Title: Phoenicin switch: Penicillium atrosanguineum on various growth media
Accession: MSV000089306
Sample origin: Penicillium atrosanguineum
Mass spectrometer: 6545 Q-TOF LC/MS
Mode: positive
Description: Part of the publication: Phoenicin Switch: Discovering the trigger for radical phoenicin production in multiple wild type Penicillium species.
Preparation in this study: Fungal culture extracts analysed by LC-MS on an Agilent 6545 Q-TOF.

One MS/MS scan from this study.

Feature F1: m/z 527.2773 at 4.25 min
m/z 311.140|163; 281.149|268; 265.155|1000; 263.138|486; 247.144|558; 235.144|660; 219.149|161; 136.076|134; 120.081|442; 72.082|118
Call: By mass alone: 136.076 C8H10NO+, 120.081 C8H10N+. Often a marker: 120.081 (phenylalanine immonium); isomers are possible. Candidate ion formulas, none certain: C26H43N2O7S+, score 0.13. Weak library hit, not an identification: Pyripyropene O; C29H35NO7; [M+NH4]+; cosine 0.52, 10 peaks.
